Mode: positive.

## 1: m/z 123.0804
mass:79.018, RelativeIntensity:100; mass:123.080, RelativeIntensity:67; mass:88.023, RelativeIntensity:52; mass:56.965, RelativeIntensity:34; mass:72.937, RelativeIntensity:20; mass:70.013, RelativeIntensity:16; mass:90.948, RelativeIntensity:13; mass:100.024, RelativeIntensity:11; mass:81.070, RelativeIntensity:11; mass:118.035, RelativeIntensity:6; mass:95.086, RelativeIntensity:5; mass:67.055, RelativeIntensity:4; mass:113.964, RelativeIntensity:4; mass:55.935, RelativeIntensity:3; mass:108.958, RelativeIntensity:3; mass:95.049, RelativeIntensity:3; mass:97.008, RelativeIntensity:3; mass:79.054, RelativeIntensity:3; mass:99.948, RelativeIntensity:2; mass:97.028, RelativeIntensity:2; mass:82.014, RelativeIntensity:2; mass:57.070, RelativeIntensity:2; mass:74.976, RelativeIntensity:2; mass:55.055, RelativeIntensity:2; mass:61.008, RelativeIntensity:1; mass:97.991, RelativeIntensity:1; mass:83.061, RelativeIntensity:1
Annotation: C8H11O+; most likely C8H10O as [M+H]+. No structure assigned. tR 297 s.

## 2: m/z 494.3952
mass:278.248, RelativeIntensity:100, ann:C18H32NO+; mass:494.395, RelativeIntensity:83, ann:C28H52N3O4+ (precursor); mass:279.251, RelativeIntensity:11; mass:95.086, RelativeIntensity:7, ann:C7H11+; mass:200.129, RelativeIntensity:6, ann:C10H18NO3+; mass:126.091, RelativeIntensity:4; mass:133.018, RelativeIntensity:3; mass:85.969, RelativeIntensity:2; mass:244.982, RelativeIntensity:2; mass:81.070, RelativeIntensity:2
Annotation: Tentative composition C28H52N3O4+. This ion alone may not settle the call. tR 301 s.

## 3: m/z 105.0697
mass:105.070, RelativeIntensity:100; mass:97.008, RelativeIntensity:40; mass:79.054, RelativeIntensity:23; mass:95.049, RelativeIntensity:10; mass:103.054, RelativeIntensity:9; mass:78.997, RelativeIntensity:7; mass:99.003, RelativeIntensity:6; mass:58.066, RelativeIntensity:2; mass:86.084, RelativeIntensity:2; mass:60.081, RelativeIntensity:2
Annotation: Ion formula C8H9+; adduct and structure open. tR 302 s.

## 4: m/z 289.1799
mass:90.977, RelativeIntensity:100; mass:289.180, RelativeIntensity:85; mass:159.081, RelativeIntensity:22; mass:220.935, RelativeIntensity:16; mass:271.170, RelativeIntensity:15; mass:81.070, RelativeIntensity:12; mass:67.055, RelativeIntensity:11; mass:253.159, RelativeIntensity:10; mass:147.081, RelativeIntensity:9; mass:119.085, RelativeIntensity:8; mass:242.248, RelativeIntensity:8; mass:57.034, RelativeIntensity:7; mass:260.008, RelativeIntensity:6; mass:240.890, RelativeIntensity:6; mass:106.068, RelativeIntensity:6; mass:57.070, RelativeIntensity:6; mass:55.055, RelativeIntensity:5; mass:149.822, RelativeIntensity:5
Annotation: Ion formula C18H25O3+; adduct and structure open. This scan alone may not settle the call. tR 308 s.

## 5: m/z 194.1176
mass:194.118, RelativeIntensity:100, ann:C11H16NO2+ (precursor); mass:135.044, RelativeIntensity:62, ann:C8H7O2+; mass:58.066, RelativeIntensity:21, ann:C3H8N+; mass:84.960, RelativeIntensity:4; mass:107.049, RelativeIntensity:3, ann:C7H7O+; mass:189.044, RelativeIntensity:2; mass:136.047, RelativeIntensity:2; mass:102.969, RelativeIntensity:1; mass:134.056, RelativeIntensity:1
Annotation: [M]+ of C11H16NO2; best candidate, uncertain: (4-carboxyphenyl)methyl-trimethylazanium, C[N+](C)(C)Cc1ccc(C(=O)O)cc1. tR 311 s.
Chance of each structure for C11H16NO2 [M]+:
  (4-carboxyphenyl)methyl-trimethylazanium, C[N+](C)(C)Cc1ccc(C(=O)O)cc1: 0.58
  (3-carboxyphenyl)methyl-trimethylazanium, C[N+](C)(C)Cc1cccc(C(=O)O)c1: 0.06
  none of these: 0.36

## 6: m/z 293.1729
mass:293.173, RelativeIntensity:100, ann:C15H26NaO4+ (precursor); mass:275.202, RelativeIntensity:28; mass:81.070, RelativeIntensity:21, ann:C6H9+; mass:95.085, RelativeIntensity:16, ann:C7H11+; mass:247.169, RelativeIntensity:15; mass:151.112, RelativeIntensity:14, ann:C10H15O+; mass:133.101, RelativeIntensity:12, ann:C10H13+; mass:107.086, RelativeIntensity:12, ann:C8H11+; mass:93.070, RelativeIntensity:12, ann:C7H9+; mass:67.055, RelativeIntensity:10, ann:C5H7+; mass:79.055, RelativeIntensity:10, ann:C6H7+; mass:121.101, RelativeIntensity:10, ann:C9H13+; mass:109.065, RelativeIntensity:10, ann:C7H9O+; mass:109.101, RelativeIntensity:10, ann:C8H13+; mass:69.070, RelativeIntensity:10, ann:C5H9+; mass:123.080, RelativeIntensity:9, ann:C8H11O+; mass:97.102, RelativeIntensity:9, ann:C7H13+; mass:55.055, RelativeIntensity:9, ann:C4H7+; mass:135.117, RelativeIntensity:8, ann:C10H15+; mass:145.103, RelativeIntensity:8; mass:275.172, RelativeIntensity:7; mass:119.086, RelativeIntensity:7, ann:C9H11+; mass:175.113, RelativeIntensity:6, ann:C12H15O+; mass:145.826, RelativeIntensity:6; mass:115.032, RelativeIntensity:6; mass:66.987, RelativeIntensity:5
Annotation: C15H26NaO4+; most likely C15H26O4 as [M+Na]+. No structure assigned. This scan alone may not settle the call. tR 314 s.

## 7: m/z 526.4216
mass:128.107, RelativeIntensity:100, ann:C7H14NO+; mass:268.239, RelativeIntensity:53, ann:C15H30N3O+; mass:199.181, RelativeIntensity:53, ann:C11H23N2O+; mass:286.249, RelativeIntensity:46, ann:C15H32N3O2+; mass:439.354, RelativeIntensity:39, ann:C25H47N2O4+; mass:526.421, RelativeIntensity:14, ann:C29H56N3O5+ (precursor); mass:142.123, RelativeIntensity:11, ann:C8H16NO+; mass:440.359, RelativeIntensity:9; mass:298.237, RelativeIntensity:6; mass:287.252, RelativeIntensity:6; mass:369.308, RelativeIntensity:5; mass:93.094, RelativeIntensity:4; mass:89.934, RelativeIntensity:4; mass:220.045, RelativeIntensity:4; mass:129.985, RelativeIntensity:4; mass:59.960, RelativeIntensity:3
Annotation: C29H56N3O5+; most likely C29H55N3O5 as [M+H]+. No structure assigned. Likely class: Fatty Acyls. tR 314 s.

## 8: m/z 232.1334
mass:232.133, RelativeIntensity:100, ann:C14H18NO2+ (precursor); mass:203.094, RelativeIntensity:44, ann:C12H13NO2+•; mass:204.101, RelativeIntensity:20; mass:188.069, RelativeIntensity:8; mass:170.989, RelativeIntensity:5
Annotation: C14H18NO2+; most likely C14H17NO2 as [M+H]+. No structure assigned. This scan alone may not settle the call. tR 316 s.
Chance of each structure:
  7-Diethylamino-4-methylcoumarin, CCN(CC)c1ccc2c(C)cc(=O)oc2c1 as [M+H]+: 0.37
  CCCN1CCOC2c3cc(O)ccc3OCC21 as [M+H-H2O]+: 0.21
  none of these: 0.42

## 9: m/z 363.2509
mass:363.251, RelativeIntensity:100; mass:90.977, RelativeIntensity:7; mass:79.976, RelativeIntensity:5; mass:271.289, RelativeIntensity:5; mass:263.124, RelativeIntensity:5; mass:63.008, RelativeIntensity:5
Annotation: Tentative composition C20H36NaO4+. tR 321 s.

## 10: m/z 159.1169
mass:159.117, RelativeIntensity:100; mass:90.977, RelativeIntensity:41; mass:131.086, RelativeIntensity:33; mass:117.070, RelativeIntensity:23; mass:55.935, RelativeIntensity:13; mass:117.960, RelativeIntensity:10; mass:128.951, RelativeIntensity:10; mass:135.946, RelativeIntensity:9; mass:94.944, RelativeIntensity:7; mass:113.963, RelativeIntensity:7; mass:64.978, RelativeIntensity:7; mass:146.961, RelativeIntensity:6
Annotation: Tentative composition C12H15+. tR 322 s.

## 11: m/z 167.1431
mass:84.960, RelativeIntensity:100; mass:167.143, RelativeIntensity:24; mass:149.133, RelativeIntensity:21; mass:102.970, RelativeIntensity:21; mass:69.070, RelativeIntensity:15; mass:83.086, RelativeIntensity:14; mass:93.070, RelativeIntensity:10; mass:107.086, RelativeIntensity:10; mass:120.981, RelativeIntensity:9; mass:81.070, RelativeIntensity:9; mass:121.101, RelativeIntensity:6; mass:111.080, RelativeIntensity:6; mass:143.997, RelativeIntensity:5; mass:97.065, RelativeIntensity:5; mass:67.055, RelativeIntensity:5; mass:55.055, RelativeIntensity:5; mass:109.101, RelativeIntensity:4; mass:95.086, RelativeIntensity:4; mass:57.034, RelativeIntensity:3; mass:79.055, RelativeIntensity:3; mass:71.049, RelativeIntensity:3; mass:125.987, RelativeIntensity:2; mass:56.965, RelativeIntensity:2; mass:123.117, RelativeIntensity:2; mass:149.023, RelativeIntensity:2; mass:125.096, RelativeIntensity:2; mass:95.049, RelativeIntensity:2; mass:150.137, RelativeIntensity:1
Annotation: Ion formula C11H19O+; adduct and structure open. Much of the strong signal is not assigned to this ion. tR 322 s.

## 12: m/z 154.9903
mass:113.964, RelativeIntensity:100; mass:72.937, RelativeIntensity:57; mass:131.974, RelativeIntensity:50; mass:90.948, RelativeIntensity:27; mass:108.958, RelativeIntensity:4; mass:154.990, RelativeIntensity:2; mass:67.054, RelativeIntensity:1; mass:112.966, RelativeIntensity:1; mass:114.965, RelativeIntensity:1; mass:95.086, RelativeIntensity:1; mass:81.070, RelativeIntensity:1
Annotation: Reads as inorganic or metal-containing ion. tR 323 s.

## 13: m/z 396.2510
mass:224.237, RelativeIntensity:100, ann:C15H30N+; mass:242.248, RelativeIntensity:34, ann:C15H32NO+; mass:378.241, RelativeIntensity:26, ann:C18H37NO5P+; mass:396.251, RelativeIntensity:21, ann:C18H39NO6P+ (precursor); mass:84.081, RelativeIntensity:15, ann:C5H10N+; mass:209.078, RelativeIntensity:9; mass:133.850, RelativeIntensity:7; mass:55.935, RelativeIntensity:6
Annotation: C18H39NO6P+; most likely C18H38NO6P as [M+H]+. No structure assigned. tR 323 s.

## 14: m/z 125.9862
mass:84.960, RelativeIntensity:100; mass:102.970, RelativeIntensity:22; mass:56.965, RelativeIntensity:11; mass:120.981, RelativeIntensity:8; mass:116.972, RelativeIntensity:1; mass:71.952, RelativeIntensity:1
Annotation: Likely calcium adduct ion: CaC3H4NO2+. tR 327 s.

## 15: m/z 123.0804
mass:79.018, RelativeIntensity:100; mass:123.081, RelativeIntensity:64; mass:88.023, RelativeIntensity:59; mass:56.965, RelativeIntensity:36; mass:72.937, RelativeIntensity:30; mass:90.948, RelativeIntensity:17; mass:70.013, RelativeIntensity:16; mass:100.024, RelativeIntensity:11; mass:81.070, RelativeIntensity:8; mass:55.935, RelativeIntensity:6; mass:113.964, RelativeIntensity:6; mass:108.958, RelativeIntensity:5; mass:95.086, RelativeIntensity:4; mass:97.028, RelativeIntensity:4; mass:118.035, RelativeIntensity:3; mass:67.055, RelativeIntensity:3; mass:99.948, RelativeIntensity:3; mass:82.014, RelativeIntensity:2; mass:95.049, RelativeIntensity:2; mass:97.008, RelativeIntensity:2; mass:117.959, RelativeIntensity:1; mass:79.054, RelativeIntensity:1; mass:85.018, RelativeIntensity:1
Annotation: C8H11O+; most likely C8H10O as [M+H]+. No structure assigned. tR 327 s.

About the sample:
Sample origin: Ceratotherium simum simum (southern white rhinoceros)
MS platform: Q Exactive
Sample: extract: methanol-water (1:1); material: feces; setting: zoo; latitude and longitude as deposited: 32.88 N, 117.23 W; sex: female; health: healthy; method: C18 reverse phase, positive ESI, Q Exactive
Project: SD Zoo - Rhino fecal samples 2019
